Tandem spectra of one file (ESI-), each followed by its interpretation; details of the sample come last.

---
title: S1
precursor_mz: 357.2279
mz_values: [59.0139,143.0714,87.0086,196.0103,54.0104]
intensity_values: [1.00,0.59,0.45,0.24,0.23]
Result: Ion formula probably C19H33O6-. Estimated probability 0.72. The spectrum may be mixed. Elutes at 11.5 min. Energy setting: 30.
Assigned peaks: 59.0139 C2H3O2-; 87.0086 C3H3O3-; 143.0714 C7H11O3-

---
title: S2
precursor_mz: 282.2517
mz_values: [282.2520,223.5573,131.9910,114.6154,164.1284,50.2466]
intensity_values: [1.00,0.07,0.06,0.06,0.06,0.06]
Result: Ion formula probably C18H33O2-. What was isolated is the M+1 isotope of that ion. Elutes at 11.5 min. Energy setting: 30.

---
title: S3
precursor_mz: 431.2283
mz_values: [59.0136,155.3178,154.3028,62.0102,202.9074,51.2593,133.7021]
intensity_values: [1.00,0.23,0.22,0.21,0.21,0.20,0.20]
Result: The ion is C21H35O9-. This scan alone may not settle the call. Much of the strong signal is not assigned to this ion. Elutes at 11.5 min. Energy setting: 30.

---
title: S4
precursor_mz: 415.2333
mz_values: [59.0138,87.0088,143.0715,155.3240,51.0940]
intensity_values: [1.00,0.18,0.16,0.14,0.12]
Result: The ion is C21H35O8-. Estimated probability 0.98. The spectrum may be mixed. Elutes at 11.5 min. Energy setting: 30.
Assigned peaks: 59.0138 C2H3O2-; 87.0088 C3H3O3-; 143.0715 C7H11O3-

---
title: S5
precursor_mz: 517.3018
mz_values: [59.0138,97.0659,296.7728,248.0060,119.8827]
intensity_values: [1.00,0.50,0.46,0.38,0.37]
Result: Ion formula probably C26H45O10-. This scan alone may not settle the call. Estimated probability 0.77. The spectrum may be mixed. Elutes at 11.5 min. Energy setting: 30.
Assigned peaks: 59.0138 C2H3O2-; 97.0659 C6H9O-

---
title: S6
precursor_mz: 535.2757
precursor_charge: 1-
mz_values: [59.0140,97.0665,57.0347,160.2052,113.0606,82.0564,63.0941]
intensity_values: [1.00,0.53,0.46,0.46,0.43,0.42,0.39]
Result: Ion formula probably C25H43O12-. Another ion of the same compound would help confirm this. Estimated probability 0.86. Elutes at 11.5 min. Energy setting: 30.
Assigned peaks: 57.0347 C3H5O-; 59.0140 C2H3O2-; 97.0665 C6H9O-; 113.0606 C6H9O2-

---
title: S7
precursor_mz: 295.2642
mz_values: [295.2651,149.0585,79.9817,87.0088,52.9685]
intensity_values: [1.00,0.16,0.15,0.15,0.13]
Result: Ion formula probably C19H35O2-. This scan alone may not settle the call. The spectrum may be mixed. Elutes at 11.5 min. Energy setting: 30.

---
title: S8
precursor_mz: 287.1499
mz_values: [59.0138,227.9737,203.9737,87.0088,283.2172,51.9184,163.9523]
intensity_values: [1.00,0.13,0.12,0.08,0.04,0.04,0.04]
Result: Ion formula probably C14H23O6-. Estimated probability 0.57. The spectrum may be mixed. Elutes at 11.5 min. Energy setting: 30.
Assigned peaks: 59.0138 C2H3O2-; 87.0088 C3H3O3-

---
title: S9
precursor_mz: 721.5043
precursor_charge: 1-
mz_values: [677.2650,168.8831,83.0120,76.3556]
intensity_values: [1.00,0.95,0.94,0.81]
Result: Ion formula probably C45H69O7-. This scan alone may not settle the call. Much of the strong signal is not assigned to this ion. Elutes at 11.5 min. Energy setting: 30.

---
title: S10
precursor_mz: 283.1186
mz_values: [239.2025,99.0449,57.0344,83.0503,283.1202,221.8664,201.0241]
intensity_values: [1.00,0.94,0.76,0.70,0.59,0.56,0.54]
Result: Ion formula probably C14H19O6-. This scan alone may not settle the call. Estimated probability 0.83. The spectrum may be mixed. Elutes at 11.5 min. Energy setting: 30.
Assigned peaks: 57.0344 C3H5O-; 83.0503 C5H7O-; 99.0449 C5H7O2- loss of C9H12O4; 283.1202 C14H19O6- (precursor)

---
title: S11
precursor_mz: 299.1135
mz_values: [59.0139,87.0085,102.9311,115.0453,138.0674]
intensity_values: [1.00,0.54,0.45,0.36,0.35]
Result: Ion formula probably C14H19O7-. Estimated probability 0.72. The spectrum may be mixed. Elutes at 11.5 min. Energy setting: 30.
Assigned peaks: 59.0139 C2H3O2-; 87.0085 C3H3O3-

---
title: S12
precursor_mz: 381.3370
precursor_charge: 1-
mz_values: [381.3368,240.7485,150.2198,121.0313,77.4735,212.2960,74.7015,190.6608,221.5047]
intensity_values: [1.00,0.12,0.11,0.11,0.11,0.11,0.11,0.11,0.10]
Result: Ion formula probably C24H45O3-. This scan alone may not settle the call. The spectrum may be mixed. Elutes at 11.6 min. Energy setting: 30.

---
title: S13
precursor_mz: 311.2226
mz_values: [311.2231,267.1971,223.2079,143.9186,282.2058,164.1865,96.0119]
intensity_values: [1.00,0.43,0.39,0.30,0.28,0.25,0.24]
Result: Ion formula probably C18H31O4-. The spectrum may be mixed. Elutes at 11.6 min. Energy setting: 30.

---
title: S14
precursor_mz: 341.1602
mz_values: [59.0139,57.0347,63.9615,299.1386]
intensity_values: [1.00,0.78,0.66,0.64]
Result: Ion formula probably C17H25O7-. This scan alone may not settle the call. Estimated probability 0.83. The spectrum may be mixed. Elutes at 11.6 min. Energy setting: 30.
Assigned peaks: 57.0347 C3H5O-; 59.0139 C2H3O2-

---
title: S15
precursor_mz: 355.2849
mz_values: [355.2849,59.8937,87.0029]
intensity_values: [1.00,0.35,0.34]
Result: The ion is C21H39O4-. This scan alone may not settle the call. The spectrum may be mixed. Elutes at 11.6 min. Energy setting: 30.

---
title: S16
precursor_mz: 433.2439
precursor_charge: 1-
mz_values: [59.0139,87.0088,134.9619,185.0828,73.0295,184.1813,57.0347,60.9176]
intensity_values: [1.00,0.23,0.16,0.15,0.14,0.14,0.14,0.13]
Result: Ion formula probably C21H37O9-. This scan alone may not settle the call. Estimated probability 0.75. The spectrum may be mixed. Elutes at 11.6 min. Energy setting: 30.
Assigned peaks: 57.0347 C3H5O-; 59.0139 C2H3O2-; 73.0295 C3H5O2-; 87.0088 C3H3O3-; 185.0828 C9H13O4-

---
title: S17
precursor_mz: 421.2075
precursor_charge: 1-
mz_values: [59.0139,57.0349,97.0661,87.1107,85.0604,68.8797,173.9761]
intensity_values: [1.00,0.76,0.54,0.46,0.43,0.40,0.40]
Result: Ion formula probably C19H33O10-. Estimated probability 0.52. Elutes at 11.6 min. Energy setting: 30.
Assigned peaks: 57.0349 C3H5O-; 59.0139 C2H3O2-; 97.0661 C6H9O-

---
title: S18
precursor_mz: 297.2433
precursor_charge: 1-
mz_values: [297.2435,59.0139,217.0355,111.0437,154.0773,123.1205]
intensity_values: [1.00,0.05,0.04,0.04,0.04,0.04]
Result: The ion is C18H33O3-. Elutes at 11.6 min. Energy setting: 30.

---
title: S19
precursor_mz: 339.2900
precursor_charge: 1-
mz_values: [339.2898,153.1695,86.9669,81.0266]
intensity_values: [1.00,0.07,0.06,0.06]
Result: Ion formula probably C21H39O3-. This scan alone may not settle the call. The spectrum may be mixed. Elutes at 11.6 min. Energy setting: 30.

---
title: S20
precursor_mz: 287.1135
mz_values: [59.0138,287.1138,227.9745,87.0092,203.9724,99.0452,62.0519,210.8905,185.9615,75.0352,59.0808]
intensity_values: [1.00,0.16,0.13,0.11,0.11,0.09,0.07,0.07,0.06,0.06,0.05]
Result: Ion formula probably C13H19O7-. Estimated probability 0.56. The spectrum may be mixed. Elutes at 11.6 min. Energy setting: 30.
Assigned peaks: 59.0138 C2H3O2-; 87.0092 C3H3O3-; 99.0452 C5H7O2- loss of C8H12O5; 287.1138 C13H19O7- (precursor)

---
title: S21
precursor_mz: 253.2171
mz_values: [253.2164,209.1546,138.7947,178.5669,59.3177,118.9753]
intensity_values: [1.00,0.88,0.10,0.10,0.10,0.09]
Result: Ion C16H29O2-, likely [M-H]- of C16H30O2; structure open. This scan alone may not settle the call. Estimated probability 0.73. The spectrum may be mixed. Elutes at 11.6 min. Energy setting: 30.
Assigned peaks: 209.1546 C13H21O2- loss of C3H8; 253.2164 C16H29O2- (precursor)

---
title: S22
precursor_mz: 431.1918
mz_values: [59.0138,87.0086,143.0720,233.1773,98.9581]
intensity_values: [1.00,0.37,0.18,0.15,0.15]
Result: Ion formula probably C20H31O10-. Estimated probability 0.69. The spectrum may be mixed. Elutes at 11.6 min. Energy setting: 30.
Assigned peaks: 59.0138 C2H3O2-; 87.0086 C3H3O3-; 143.0720 C7H11O3-

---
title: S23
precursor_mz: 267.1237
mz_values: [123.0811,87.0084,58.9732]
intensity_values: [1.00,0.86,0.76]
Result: Ion formula probably C14H19O5-. Estimated probability 0.76. The spectrum may be mixed. Elutes at 11.6 min. Energy setting: 30.
Assigned peaks: 87.0084 C3H3O3- loss of C11H16O2; 123.0811 C8H11O- loss of C6H8O4

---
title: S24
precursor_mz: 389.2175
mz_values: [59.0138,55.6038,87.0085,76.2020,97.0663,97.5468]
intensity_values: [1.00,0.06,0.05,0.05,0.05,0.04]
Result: The ion is C19H33O8-. Estimated probability 0.92. The spectrum may be mixed. Elutes at 11.6 min. Energy setting: 30.
Assigned peaks: 59.0138 C2H3O2-; 87.0085 C3H3O3-; 97.0663 C6H9O-

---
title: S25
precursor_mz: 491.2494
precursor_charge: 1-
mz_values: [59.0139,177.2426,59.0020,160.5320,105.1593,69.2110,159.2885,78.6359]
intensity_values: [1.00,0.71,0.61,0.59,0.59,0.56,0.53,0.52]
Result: Ion formula probably C23H39O11-. This scan alone may not settle the call. Much of the strong signal is not assigned to this ion. The spectrum may be mixed. Elutes at 11.6 min. Energy setting: 30.

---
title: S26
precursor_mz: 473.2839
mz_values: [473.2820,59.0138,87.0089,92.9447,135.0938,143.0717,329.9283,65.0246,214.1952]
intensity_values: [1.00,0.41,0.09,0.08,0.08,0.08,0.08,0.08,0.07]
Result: Formula candidates: C27H41N2O3S- (57% of fragment height). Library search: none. The spectrum may be mixed. Elutes at 11.6 min. Energy setting: 30.

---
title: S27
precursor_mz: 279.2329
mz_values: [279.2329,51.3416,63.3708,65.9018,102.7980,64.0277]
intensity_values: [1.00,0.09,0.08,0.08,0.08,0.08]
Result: Ion formula probably C18H31O2-. This scan alone may not settle the call. Elutes at 11.6 min. Energy setting: 30.

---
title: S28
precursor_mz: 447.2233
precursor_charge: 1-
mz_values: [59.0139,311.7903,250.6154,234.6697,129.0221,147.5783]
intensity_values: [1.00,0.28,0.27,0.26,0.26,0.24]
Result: The ion is C21H35O10-. This scan alone may not settle the call. Much of the strong signal is not assigned to this ion. Elutes at 11.6 min. Energy setting: 30.

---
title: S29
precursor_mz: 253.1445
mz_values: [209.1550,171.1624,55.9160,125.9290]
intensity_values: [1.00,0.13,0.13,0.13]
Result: Ion C14H21O4-, likely [M-H]- of C14H22O4; structure open. Estimated probability 0.75. The spectrum may be mixed. Elutes at 11.6 min. Energy setting: 30.
Assigned peaks: 209.1550 C13H21O2- loss of CO2
Chance of each structure for C14H22O4 [M-H]-: 26% C=C1C(=O)OC(CCCCCCCC)C1C(=O)O; 3% 4-methyl-2-octyl-5-oxo-2H-furan-3-carboxylic acid, CCCCCCCCC1OC(=O)C(C)=C1C(=O)O; 71% other

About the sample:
Organism: Caenorhabditis elegans
Mass spectrometer: Thermo Orbitrap ID-X Tribrid
Run details: time: day 1 adult; method: negative mode lipidomics, C18; medium: NGM plates with OP50, 51 mM NaCl; material: whole worms (day 1 adults); genotype: wild type; sample source: C.Elegans tissue
Project: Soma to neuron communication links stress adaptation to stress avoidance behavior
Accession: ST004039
